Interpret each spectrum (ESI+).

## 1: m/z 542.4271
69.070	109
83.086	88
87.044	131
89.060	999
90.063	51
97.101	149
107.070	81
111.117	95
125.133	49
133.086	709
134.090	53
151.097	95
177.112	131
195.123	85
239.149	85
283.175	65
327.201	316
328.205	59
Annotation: C27H60NO9+; most likely C27H56O9 as [M+NH4]+. No structure assigned. Confidence 0.80. RT = 4.9 min.
Candidates for C27H56O9 [M+NH4]+, with the chance of each: CCCCCCCCCCCOCCOCCOCCOCCOCCOCCOCCOCCO, p=0.13; something else, p=0.87
Fragment ions: 69.070 C5H9+; 83.086 C6H11+; 87.044 C4H7O2+; 89.060 C4H9O2+; 97.101 C7H13+; 107.070 C4H11O3+; 111.117 C8H15+; 125.133 C9H17+; 133.086 C6H13O3+; 151.097 C6H15O4+; 177.112 C8H17O4+; 195.123 C8H19O5+; 239.149 C10H23O6+; 283.175 C12H27O7+; 327.201 C14H31O8+

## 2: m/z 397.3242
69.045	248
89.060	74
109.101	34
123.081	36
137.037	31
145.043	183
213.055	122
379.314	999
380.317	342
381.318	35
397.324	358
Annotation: Losses from the precursor: H2O to 379.314. Low-mass fragments fit 89.060 C4H9O2+, 69.045 C3H5N2+. No confident formula. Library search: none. RT = 4.9 min

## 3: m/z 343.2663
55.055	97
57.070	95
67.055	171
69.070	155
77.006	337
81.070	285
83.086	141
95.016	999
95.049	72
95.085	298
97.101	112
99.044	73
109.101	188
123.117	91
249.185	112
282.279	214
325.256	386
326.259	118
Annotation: Best ion formula, uncertain: C20H39O2S+. Confidence 0.62. RT = 4.9 min.
Candidates for C20H38O2S [M+H]+, with the chance of each: CCCCCC=CCC=CCCCCCCCCS(=O)CCO (in silico), p=0.16; something else, p=0.84
Fragment ions: 55.055 C4H7+; 57.070 C4H9+; 67.055 C5H7+; 69.070 C5H9+; 77.006 C2H5OS+; 81.070 C6H9+; 83.086 C6H11+; 95.016 C2H7O2S+; 95.049 C6H7O+; 95.085 C7H11+; 97.101 C7H13+; 99.044 C5H7O2+; 109.101 C8H13+; 325.256 C20H37OS+ (H2O lost)

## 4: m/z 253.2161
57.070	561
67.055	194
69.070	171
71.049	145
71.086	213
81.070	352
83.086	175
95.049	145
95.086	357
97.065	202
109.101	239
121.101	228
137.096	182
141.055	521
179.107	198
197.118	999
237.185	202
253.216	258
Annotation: Ion formula C16H29O2+; adduct and structure open. Confidence 1.00. RT = 5.0 min.
Fragment ions: 57.070 C4H9+; 67.055 C5H7+; 69.070 C5H9+; 71.049 C4H7O+; 71.086 C5H11+; 81.070 C6H9+; 83.086 C6H11+; 95.049 C6H7O+; 95.086 C7H11+; 97.065 C6H9O+; 109.101 C8H13+; 137.096 C9H13O+; 237.185 C15H25O2+ (CH4 lost); 253.216 precursor

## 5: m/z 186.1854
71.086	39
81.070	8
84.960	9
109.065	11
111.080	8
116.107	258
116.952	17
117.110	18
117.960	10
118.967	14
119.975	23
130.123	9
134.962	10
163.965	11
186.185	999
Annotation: C11H24NO+; most likely C11H23NO as [M+H]+. No structure assigned. A better scan would help confirm this. Confidence 0.87. RT = 5.0 min.
Fragment ions: 71.086 C5H11+; 116.107 C6H14NO+ (C5H10 lost); 186.185 precursor

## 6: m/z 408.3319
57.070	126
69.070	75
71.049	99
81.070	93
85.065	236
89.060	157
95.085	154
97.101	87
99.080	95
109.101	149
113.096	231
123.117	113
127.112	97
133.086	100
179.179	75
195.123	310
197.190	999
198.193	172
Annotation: C21H46NO6+; most likely C21H42O6 as [M+NH4]+. No structure assigned. Confidence 0.82. RT = 5.0 min.
Fragment ions: 57.070 C4H9+; 69.070 C5H9+; 71.049 C4H7O+; 81.070 C6H9+; 85.065 C5H9O+; 95.085 C7H11+; 97.101 C7H13+; 99.080 C6H11O+; 109.101 C8H13+; 113.096 C7H13O+; 127.112 C8H15O+; 179.179 C13H23+; 195.123 C8H19O5+; 197.190 C13H25O+

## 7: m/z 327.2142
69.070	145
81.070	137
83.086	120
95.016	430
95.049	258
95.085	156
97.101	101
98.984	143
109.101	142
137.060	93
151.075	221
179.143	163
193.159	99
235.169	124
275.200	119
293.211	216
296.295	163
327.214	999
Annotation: C16H32NaO5+; most likely C16H32O5 as [M+Na]+. No structure assigned. Another ion of the same compound would help confirm this. Confidence 0.92. RT = 5.1 min.
Fragment ions: 69.070 C5H9+; 81.070 C6H9+; 83.086 C6H11+; 95.049 C6H7O+; 95.085 C7H11+; 97.101 C7H13+; 109.101 C8H13+; 137.060 C8H9O2+; 151.075 C9H11O2+; 179.143 C12H19O+; 193.159 C13H21O+; 235.169 C15H23O2+ (CH9NaO3 lost); 327.214 precursor

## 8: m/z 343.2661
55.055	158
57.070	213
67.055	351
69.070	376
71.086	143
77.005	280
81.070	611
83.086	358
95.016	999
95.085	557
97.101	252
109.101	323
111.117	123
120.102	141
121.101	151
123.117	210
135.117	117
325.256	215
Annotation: Best ion formula, uncertain: C20H39O2S+. Confidence 0.59. RT = 5.1 min.
Fragment ions: 55.055 C4H7+; 57.070 C4H9+; 67.055 C5H7+; 69.070 C5H9+; 71.086 C5H11+; 77.005 C2H5OS+; 81.070 C6H9+; 83.086 C6H11+; 95.016 C2H7O2S+; 95.085 C7H11+; 97.101 C7H13+; 109.101 C8H13+; 111.117 C8H15+; 135.117 C10H15+; 325.256 C20H37OS+ (H2O lost)

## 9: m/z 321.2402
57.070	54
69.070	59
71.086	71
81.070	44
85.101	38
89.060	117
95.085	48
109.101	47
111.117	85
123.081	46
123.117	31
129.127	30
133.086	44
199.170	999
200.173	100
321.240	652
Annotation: C18H34NaO3+; most likely C18H34O3 as [M+Na]+. No structure assigned. Confidence 0.76. RT = 5.2 min.
Fragment ions: 57.070 C4H9+; 69.070 C5H9+; 71.086 C5H11+; 81.070 C6H9+; 95.085 C7H11+; 109.101 C8H13+; 111.117 C8H15+; 199.170 C12H23O2+; 321.240 precursor

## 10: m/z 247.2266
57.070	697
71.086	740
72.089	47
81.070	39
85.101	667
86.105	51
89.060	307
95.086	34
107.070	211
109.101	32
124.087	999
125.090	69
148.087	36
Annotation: Ion formula C14H31O3+; adduct and structure open. Confidence 0.99. RT = 5.2 min.
Fragment ions: 57.070 C4H9+; 71.086 C5H11+; 85.101 C6H13+; 107.070 C4H11O3+

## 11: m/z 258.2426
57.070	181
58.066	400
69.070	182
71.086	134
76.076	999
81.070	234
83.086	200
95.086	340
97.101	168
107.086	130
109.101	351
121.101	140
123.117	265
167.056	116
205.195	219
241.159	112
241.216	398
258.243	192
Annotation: C15H32NO2+; most likely C15H31NO2 as [M+H]+. No structure assigned. A better scan would help confirm this. Confidence 0.76. RT = 5.2 min.
Fragment ions: 57.070 C4H9+; 58.066 C3H8N+; 69.070 C5H9+; 71.086 C5H11+; 76.076 C3H10NO+; 81.070 C6H9+; 83.086 C6H11+; 95.086 C7H11+; 97.101 C7H13+; 107.086 C8H11+; 109.101 C8H13+; 205.195 C15H25+ (2 H2O + NH3 lost); 241.216 C15H29O2+ (NH3 lost); 258.243 precursor

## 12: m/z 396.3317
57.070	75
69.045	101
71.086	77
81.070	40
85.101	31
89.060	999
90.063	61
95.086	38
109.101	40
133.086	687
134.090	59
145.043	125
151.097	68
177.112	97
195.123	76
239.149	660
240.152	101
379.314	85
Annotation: [M+NH4]+ of C20H42O6; a weak lead is 2-[2-[2-[2-(2-decoxyethoxy)ethoxy]ethoxy]ethoxy]ethanol, CCCCCCCCCCOCCOCCOCCOCCOCCO or something close to it. Likely class: Organooxygen compounds. Confidence 0.53. RT = 5.3 min.
Candidates for C20H42O6 [M+NH4]+, with the chance of each: 2-[2-[2-[2-(2-decoxyethoxy)ethoxy]ethoxy]ethoxy]ethanol, CCCCCCCCCCOCCOCCOCCOCCOCCO, p=0.53; CCCCC(C)CCCCOCCOCCOCCOCCOCCO, p=0.06; CCCCCC(CCC)COCCOCCOCCOCCOCCO, p=0.04; something else, p=0.37
Fragment ions: 57.070 C4H9+; 71.086 C5H11+; 81.070 C6H9+; 89.060 C4H9O2+; 109.101 C8H13+; 133.086 C6H13O3+; 151.097 C6H15O4+; 177.112 C8H17O4+; 195.123 C8H19O5+; 239.149 C10H23O6+

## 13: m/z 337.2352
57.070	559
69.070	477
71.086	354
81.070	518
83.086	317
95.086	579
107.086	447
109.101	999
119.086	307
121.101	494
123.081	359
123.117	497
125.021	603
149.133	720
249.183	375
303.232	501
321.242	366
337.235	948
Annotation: Best ion formula, uncertain: C18H34NaO4+. Another ion of the same compound would help confirm this. Confidence 0.52. RT = 5.3 min.
Fragment ions: 57.070 C4H9+; 69.070 C5H9+; 71.086 C5H11+; 81.070 C6H9+; 83.086 C6H11+; 95.086 C7H11+; 107.086 C8H11+; 109.101 C8H13+; 119.086 C9H11+; 125.021 C4H6NaO3+; 149.133 C11H17+; 249.183 C14H26NaO2+ (C4H8O2 lost); 337.235 precursor

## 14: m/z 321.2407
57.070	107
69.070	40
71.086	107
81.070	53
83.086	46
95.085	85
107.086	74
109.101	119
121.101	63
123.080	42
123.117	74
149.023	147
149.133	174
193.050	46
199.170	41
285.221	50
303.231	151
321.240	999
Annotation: Best ion formula, uncertain: C18H34NaO3+. A better scan would help confirm this. Confidence 0.74. RT = 5.3 min.
Fragment ions: 57.070 C4H9+; 69.070 C5H9+; 71.086 C5H11+; 81.070 C6H9+; 83.086 C6H11+; 95.085 C7H11+; 107.086 C8H11+; 109.101 C8H13+; 149.133 C11H17+; 199.170 C12H23O2+; 321.240 precursor

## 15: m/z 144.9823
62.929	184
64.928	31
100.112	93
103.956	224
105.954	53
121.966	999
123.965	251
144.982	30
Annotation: Reads as inorganic or metal-containing ion. Confidence 0.80. RT = 5.4 min

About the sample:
Acquired on: Q Exactive
Sample: run type: blank
Data set: Schizophrenia and aging study
Repository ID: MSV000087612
